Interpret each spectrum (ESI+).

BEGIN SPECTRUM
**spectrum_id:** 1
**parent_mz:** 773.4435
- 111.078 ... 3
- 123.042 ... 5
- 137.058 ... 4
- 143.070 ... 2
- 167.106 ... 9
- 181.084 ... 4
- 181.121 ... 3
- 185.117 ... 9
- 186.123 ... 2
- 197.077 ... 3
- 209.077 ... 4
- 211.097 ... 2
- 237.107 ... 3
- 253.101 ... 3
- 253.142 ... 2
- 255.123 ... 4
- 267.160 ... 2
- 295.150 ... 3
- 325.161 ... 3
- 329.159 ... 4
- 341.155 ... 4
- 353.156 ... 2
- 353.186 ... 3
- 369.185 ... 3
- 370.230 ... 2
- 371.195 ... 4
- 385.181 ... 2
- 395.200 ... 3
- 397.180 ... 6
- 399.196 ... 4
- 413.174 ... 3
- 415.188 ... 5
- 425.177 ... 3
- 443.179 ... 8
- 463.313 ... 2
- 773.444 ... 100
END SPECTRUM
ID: Best ion formula, uncertain: C41H66NaO12+. Estimated probability 0.66. Elutes at 394 s.

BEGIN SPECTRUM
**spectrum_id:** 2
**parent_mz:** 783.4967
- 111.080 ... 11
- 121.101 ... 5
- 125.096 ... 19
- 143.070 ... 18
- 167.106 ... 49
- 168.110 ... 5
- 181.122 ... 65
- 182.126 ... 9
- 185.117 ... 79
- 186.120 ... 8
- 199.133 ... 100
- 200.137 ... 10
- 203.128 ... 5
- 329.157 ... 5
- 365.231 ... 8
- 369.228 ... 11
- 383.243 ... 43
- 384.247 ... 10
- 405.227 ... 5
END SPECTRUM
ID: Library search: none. No confident formula. Fragments with one fitting formula: 143.070 C7H11O3+, 125.096 C8H13O+, 121.101 C9H13+. Elutes at 404 s.

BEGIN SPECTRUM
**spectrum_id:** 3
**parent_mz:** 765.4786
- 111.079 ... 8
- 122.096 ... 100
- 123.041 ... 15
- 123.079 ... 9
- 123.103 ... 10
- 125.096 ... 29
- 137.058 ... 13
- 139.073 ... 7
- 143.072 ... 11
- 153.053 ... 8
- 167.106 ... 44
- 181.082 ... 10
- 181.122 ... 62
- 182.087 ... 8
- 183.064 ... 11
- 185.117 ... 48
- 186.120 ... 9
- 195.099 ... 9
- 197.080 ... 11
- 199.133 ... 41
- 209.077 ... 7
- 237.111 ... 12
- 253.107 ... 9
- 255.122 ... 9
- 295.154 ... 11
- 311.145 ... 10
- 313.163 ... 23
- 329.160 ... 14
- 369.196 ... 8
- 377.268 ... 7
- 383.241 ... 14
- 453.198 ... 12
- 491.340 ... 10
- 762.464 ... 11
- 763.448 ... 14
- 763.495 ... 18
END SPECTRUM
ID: Peaks explained: 185.117 C10H17O3+, 181.122 C11H17O2+, 167.106 C10H15O2+. The ion is C42H69O12+. Estimated probability 0.98. Elutes at 404 s.

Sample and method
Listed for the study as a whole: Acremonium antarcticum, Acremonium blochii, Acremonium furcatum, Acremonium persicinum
Instrument: impact HD
Preparation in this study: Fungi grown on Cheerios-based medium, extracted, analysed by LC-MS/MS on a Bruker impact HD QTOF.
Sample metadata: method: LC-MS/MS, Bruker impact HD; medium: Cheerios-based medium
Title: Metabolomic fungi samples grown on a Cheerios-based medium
Tags: Metabolomic, fungi, Microbes, Cheerios
Repository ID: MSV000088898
